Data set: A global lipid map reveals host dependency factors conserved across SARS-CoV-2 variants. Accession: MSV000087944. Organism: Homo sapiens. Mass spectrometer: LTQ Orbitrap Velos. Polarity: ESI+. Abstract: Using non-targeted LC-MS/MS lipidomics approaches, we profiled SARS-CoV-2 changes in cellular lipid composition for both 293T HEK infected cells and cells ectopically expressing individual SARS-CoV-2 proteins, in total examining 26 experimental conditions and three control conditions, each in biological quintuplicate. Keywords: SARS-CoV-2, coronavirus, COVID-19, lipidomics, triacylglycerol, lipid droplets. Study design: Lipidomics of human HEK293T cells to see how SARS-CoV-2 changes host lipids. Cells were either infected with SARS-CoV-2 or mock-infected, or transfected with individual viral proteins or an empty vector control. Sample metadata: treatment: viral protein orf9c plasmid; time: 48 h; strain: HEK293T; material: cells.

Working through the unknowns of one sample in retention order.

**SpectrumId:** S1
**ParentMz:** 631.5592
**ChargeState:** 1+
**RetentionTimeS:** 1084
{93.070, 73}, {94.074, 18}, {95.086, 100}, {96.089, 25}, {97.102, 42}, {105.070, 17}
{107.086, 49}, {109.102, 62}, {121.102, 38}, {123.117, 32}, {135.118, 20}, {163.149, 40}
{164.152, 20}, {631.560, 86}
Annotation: Fragments with one fitting formula: 163.149 C12H19+, 123.117 C9H15+, 121.102 C9H13+, 109.102 C8H13+, 107.086 C8H11+, 97.102 C7H13+, 95.086 C7H11+, 93.070 C7H9+. Formula candidates: C43H71N2O+, score 0.11. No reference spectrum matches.

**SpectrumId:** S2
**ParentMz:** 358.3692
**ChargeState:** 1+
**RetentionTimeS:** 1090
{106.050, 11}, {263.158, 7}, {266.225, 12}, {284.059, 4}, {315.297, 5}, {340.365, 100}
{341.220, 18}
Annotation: Ion formula probably C22H48NO2+.

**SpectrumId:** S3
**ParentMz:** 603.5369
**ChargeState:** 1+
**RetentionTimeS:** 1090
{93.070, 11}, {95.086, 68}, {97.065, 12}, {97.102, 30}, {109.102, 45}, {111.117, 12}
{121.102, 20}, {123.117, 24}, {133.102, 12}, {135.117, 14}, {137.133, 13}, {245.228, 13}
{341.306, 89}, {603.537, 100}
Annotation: Ion formula probably C39H71O4+.

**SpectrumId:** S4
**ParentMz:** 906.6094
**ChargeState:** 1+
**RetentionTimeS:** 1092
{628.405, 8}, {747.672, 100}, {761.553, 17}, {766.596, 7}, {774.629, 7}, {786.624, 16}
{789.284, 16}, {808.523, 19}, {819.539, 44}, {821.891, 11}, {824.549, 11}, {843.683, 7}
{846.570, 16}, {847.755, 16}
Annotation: Ion formula probably C47H89NO13P+. A better scan would help confirm this. Some main peaks are unassigned, so the spectrum may be mixed.

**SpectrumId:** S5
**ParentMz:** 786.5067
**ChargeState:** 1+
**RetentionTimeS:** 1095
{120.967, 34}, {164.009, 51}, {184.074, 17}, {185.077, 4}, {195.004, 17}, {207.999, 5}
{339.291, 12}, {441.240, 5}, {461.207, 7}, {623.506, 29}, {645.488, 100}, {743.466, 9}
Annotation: Mass differences fit C2H8NO4P to 645.488. Ion formula probably C43H74NNaO8P+. Class: Glycerophospholipids. (p = 0.80)

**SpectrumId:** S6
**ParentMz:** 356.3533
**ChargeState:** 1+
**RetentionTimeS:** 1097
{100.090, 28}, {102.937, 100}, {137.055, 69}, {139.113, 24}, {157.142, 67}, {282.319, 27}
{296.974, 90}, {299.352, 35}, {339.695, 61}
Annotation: Ion formula probably C22H46NO2+. Some main peaks are unassigned, so the spectrum may be mixed.

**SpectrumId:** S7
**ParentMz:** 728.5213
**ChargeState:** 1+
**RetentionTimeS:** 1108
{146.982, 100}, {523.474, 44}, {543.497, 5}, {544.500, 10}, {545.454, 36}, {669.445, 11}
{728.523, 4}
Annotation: Likely formula C38H76NO8P ([M+Na]+, ion C38H76NNaO8P+). Class: Glycerophospholipids. (p = 0.90)

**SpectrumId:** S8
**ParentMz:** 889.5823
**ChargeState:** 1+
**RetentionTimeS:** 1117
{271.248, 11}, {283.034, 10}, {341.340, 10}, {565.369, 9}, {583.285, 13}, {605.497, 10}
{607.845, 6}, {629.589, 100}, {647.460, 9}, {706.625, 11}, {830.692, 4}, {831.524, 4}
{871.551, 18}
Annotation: Tentatively the lipid PI 38:3 (C47H85O13P, [M+H]+). A better scan would help confirm this. (p = 0.69)

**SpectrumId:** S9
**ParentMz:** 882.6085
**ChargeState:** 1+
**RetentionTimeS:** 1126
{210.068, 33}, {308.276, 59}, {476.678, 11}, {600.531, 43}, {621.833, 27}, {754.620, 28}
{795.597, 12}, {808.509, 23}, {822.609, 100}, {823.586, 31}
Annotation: Ion formula probably C45H89NO13P+. Another ion of the same compound would help confirm this.

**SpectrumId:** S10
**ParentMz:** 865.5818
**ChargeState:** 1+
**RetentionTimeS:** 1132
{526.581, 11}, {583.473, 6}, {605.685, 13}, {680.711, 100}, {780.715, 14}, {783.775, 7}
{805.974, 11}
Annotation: Ion formula probably C45H86O13P+. Another ion of the same compound would help confirm this. Some main peaks are unassigned, so the spectrum may be mixed.

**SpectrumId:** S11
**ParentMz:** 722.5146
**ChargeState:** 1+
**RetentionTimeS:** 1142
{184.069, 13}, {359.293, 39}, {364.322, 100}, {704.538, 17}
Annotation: Ion formula probably C41H73NO7P+. A better scan would help confirm this. (p = 0.72)

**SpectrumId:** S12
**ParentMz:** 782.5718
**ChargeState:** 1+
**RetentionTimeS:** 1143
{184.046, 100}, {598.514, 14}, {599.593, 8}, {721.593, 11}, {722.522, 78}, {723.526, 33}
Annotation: Ion formula probably C44H81NO8P+.

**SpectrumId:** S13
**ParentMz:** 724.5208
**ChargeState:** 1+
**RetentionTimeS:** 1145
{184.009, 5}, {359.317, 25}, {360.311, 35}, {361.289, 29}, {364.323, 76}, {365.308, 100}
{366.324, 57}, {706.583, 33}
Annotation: Ion formula probably C41H73NO7P+. The selected precursor is its M+2 isotope peak. (p = 0.60)

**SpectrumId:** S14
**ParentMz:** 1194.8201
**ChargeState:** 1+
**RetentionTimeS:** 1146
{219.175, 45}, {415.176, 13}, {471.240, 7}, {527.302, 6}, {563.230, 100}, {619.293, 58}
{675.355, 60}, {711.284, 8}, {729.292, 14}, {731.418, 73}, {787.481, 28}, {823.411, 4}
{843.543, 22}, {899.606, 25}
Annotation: Ion formula probably C73H112NO12+. (p = 0.35)

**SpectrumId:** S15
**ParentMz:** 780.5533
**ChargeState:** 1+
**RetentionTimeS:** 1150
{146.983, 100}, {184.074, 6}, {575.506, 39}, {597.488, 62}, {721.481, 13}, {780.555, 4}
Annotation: Mass differences fit C3H9N to 721.481. Likely formula C42H80NO8P ([M+Na]+, ion C42H80NNaO8P+). Class: Glycerophospholipids. (p = 0.83)

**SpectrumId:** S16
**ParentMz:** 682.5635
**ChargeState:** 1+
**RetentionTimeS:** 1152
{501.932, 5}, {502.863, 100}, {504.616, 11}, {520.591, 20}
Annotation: The ion is C40H76NO7+. A better scan would help confirm this. Some main peaks are unassigned, so the spectrum may be mixed.

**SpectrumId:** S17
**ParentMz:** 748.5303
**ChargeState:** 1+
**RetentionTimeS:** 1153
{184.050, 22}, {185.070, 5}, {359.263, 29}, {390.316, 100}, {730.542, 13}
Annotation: Ion formula probably C43H75NO7P+. (p = 0.81)

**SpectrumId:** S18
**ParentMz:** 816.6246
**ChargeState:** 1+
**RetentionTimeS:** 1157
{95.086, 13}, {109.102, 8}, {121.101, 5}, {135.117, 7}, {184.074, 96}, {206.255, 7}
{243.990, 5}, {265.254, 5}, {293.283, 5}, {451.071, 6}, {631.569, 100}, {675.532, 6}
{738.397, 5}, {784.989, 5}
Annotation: Fragments with one fitting formula: 121.101 C9H13+, 109.102 C8H13+, 95.086 C7H11+. No confident formula. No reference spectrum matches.

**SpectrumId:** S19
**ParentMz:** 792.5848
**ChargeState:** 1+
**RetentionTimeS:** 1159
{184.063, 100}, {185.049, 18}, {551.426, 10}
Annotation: Ion formula probably C46H81NO7P+. The selected precursor is its M+2 isotope peak.

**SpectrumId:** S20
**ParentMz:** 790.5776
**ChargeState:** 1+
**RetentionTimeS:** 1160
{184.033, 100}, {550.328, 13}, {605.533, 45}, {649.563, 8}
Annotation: Ion formula probably C46H81NO7P+. A better scan would help confirm this. Some main peaks are unassigned, so the spectrum may be mixed.

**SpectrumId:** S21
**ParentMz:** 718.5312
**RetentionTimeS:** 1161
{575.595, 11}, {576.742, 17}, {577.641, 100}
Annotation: Ion formula probably C39H75NO8P+. The selected precursor is its M+2 isotope peak.

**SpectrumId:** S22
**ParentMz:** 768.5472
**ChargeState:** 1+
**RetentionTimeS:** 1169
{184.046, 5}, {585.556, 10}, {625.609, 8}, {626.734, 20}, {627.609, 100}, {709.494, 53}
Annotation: The ion is C43H77NO8P+. The selected precursor is its M+2 isotope peak.

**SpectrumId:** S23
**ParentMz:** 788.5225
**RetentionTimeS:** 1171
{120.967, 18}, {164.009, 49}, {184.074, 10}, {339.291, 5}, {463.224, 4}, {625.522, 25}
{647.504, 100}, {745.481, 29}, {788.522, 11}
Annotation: Mass differences fit C2H8NO4P to 647.504. Ion formula probably C43H76NNaO8P+. Class: Glycerophospholipids. (p = 0.84)

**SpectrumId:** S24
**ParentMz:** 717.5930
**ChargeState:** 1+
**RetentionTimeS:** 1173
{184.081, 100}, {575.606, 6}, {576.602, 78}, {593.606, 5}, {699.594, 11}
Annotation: Ion formula probably C40H82N2O6P+. A better scan would help confirm this.

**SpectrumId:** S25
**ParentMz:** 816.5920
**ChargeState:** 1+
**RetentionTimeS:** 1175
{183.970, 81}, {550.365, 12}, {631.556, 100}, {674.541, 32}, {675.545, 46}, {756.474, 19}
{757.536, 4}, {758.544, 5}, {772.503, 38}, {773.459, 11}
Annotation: Ion formula probably C48H83NO7P+. A better scan would help confirm this.

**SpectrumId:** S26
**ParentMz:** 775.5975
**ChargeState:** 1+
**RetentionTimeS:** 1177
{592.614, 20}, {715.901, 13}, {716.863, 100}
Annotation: Ion formula probably C42H84N2O8P+. Some main peaks are unassigned, so the spectrum may be mixed.

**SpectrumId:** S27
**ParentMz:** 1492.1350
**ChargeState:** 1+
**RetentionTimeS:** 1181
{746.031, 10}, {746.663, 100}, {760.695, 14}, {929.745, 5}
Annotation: Ion formula probably C82H161N2O16P2+. Another ion of the same compound would help confirm this. Some main peaks are unassigned, so the spectrum may be mixed.

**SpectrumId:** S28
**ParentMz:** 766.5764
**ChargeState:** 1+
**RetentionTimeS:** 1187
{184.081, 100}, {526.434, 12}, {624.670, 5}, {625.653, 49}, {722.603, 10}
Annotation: Ion formula probably C44H81NO7P+. A better scan would help confirm this.

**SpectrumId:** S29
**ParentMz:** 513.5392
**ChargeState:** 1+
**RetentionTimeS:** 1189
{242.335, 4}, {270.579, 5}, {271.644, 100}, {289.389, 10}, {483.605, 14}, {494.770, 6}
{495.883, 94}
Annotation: Likely inorganic or metal-containing ion. A better scan would help confirm this. (p = 0.78)
